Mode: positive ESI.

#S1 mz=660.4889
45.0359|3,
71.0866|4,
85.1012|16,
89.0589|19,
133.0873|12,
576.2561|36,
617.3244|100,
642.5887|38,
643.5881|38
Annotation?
Fragments with one fitting formula: 89.0589 C4H9O2+, 85.1012 C6H13+. Commonly read as 89.0589 (polyethylene glycol unit), though other structures fit. Retention 739 s.

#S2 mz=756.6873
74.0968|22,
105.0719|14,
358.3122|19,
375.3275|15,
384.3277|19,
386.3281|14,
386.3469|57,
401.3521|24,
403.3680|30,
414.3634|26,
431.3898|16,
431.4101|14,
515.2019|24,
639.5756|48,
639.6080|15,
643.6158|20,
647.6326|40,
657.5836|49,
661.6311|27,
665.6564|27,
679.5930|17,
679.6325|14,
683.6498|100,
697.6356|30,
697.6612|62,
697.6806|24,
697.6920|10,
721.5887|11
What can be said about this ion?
Fragments with one fitting formula: 74.0968 C4H12N+. Retention 793 s.

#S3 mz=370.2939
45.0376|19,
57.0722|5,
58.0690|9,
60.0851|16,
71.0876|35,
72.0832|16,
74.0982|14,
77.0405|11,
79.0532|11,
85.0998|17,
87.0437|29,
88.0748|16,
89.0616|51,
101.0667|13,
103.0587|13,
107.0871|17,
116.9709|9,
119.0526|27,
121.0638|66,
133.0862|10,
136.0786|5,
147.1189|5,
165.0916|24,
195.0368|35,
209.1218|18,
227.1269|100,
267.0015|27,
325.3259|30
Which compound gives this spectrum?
Fragments with one fitting formula: 88.0748 C4H10NO+, 87.0437 C4H7O2+. Retention 765 s.

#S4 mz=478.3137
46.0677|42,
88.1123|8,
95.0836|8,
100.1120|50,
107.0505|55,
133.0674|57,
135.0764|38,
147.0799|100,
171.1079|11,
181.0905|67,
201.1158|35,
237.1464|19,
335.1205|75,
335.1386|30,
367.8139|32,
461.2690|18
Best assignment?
Fragments with one fitting formula: 107.0505 C7H7O+, 100.1120 C6H14N+, 88.1123 C5H14N+. Retention 769 s.

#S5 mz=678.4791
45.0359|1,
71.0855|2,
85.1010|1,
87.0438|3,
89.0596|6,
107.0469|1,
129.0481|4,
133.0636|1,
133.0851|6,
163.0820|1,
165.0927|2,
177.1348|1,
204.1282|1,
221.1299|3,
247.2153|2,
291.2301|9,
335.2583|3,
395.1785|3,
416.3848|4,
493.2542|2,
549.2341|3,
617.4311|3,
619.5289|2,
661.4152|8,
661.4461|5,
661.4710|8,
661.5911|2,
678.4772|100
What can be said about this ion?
Assigned ions: 617.4311 C33H61O10+, 335.2583 C21H35O3+, 291.2301 C19H31O2+, 133.0851 C6H13O3+, 89.0596 C4H9O2+, 87.0438 C4H7O2+. Tentative composition C35H68NO11+. Retention 738 s.

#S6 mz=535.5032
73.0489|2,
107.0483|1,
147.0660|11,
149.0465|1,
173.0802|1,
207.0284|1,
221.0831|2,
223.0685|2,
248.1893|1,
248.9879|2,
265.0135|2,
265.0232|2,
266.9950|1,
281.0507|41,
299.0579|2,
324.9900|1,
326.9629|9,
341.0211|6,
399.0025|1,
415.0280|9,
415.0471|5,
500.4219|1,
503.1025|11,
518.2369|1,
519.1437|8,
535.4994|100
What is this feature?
Reads as siloxane background ion. Retention 752 s.

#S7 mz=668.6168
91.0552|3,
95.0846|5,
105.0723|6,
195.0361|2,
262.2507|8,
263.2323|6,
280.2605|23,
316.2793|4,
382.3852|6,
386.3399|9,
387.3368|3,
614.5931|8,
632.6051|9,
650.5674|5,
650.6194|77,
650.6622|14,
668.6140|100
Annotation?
Tentative composition C41H82NO5+. This scan alone may not settle the call. Much of the strong signal is not assigned to this ion. Retention 754 s.

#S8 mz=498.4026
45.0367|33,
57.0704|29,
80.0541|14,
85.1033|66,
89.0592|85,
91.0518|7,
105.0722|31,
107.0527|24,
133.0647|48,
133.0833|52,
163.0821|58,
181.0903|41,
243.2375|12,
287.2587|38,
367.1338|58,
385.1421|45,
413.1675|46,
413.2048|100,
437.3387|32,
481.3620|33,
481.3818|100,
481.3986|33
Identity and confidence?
Fragments with one fitting formula: 89.0592 C4H9O2+, 57.0704 C4H9+. Commonly read as 89.0592 (polyethylene glycol unit), though other structures fit. Retention 798 s.

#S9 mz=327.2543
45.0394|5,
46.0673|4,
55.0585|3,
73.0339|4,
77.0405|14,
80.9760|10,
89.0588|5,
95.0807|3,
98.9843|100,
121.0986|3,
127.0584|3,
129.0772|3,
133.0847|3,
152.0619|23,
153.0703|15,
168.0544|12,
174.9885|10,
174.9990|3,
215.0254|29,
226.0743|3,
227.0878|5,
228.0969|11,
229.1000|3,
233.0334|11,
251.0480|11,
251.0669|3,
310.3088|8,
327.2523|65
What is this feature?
Tentative composition C19H35O4+. The call may need more than this one scan. Retention 770 s.

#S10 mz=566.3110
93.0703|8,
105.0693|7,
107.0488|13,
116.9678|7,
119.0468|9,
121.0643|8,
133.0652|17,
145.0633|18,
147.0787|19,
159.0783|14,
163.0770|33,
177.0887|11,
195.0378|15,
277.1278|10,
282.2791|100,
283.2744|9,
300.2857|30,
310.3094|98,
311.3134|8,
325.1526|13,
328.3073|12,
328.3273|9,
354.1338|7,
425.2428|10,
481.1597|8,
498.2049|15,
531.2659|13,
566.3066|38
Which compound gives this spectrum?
Fragments with one fitting formula: 93.0703 C7H9+. Retention 736 s.

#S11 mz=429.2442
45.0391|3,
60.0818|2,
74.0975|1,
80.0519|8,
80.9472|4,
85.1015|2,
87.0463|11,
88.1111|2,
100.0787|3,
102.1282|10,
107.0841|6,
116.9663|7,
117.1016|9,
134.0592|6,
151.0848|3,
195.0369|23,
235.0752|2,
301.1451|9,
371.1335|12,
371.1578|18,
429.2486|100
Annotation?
Fragments with one fitting formula: 117.1016 C5H13N2O+, 102.1282 C6H16N+, 85.1015 C6H13+. Retention 777 s.

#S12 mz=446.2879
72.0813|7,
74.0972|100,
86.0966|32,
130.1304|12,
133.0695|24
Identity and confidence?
Fragments with one fitting formula: 86.0966 C5H12N+, 74.0972 C4H12N+, 72.0813 C4H10N+. Commonly read as 86.0966 (leucine or isoleucine immonium), though other structures fit. Retention 798 s.

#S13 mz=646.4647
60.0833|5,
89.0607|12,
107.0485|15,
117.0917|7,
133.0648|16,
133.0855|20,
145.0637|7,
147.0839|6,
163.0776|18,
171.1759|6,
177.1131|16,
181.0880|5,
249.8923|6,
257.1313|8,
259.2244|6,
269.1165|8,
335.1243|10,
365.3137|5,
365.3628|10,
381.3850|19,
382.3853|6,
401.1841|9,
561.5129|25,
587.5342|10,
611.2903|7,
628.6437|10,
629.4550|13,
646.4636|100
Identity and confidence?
Fragments with one fitting formula: 171.1759 C11H23O+, 89.0607 C4H9O2+. Commonly read as 89.0607 (polyethylene glycol unit), though other structures fit. Retention 783 s.

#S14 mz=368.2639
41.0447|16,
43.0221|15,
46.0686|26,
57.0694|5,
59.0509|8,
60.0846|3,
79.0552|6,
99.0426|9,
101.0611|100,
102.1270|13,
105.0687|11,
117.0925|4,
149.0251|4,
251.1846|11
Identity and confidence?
Fragments with one fitting formula: 102.1270 C6H16N+, 79.0552 C6H7+, 57.0694 C4H9+. Retention 775 s.

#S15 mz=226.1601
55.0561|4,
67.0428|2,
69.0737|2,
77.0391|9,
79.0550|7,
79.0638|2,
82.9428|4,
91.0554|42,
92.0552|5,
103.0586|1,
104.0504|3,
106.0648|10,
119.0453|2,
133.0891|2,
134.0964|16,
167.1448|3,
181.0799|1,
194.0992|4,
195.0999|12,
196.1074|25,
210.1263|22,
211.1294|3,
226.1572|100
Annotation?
Fragments with one fitting formula: 134.0964 C9H12N+, 106.0648 C7H8N+, 91.0554 C7H7+. Commonly read as 91.0554 (benzyl or tropylium), though other structures fit. Retention 771 s.

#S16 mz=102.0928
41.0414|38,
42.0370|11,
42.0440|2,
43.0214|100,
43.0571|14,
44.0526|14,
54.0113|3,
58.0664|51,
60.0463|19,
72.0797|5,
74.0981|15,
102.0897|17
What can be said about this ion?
Fragment formulas: 72.0797 C4H10N+, 58.0664 C3H8N+. Ion formula C5H12NO+; adduct and structure open. Much of the strong signal is not assigned to this ion. Retention 766 s.

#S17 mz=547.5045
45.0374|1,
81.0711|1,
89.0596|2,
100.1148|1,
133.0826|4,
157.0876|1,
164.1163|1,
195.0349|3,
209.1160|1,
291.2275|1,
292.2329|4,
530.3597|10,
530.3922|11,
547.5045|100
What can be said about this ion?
Fragments with one fitting formula: 89.0596 C4H9O2+, 81.0711 C6H9+. Commonly read as 89.0596 (polyethylene glycol unit), though other structures fit. Retention 735 s.

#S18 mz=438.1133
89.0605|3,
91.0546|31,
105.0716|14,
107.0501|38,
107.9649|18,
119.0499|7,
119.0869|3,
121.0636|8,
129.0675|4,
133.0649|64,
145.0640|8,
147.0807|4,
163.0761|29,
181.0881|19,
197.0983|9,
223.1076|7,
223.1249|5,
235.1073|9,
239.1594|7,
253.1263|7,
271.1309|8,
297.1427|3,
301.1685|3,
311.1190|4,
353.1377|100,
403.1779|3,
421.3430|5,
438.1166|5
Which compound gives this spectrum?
Fragments with one fitting formula: 107.0501 C7H7O+, 91.0546 C7H7+. Commonly read as 91.0546 (benzyl or tropylium), though other structures fit. Retention 772 s.

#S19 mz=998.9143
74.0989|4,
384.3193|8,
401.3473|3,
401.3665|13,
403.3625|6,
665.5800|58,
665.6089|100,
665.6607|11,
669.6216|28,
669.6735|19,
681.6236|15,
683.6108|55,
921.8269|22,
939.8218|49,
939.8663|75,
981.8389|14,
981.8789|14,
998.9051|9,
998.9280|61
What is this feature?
Fragments: 921.8269 C61H109O5+, 669.6735 C43H89O4+, 669.6216 C45H81O3+, 665.6089 C42H81O5+. Tentative composition C64H120NO6+. Retention 742 s.

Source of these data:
Acquired on: TripleTOF 5600
Study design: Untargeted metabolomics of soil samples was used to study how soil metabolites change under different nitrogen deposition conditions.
Run type: pooled QC
Method: positive mode, TripleTOF 5600
Title: Nitrogen deposition soil samples
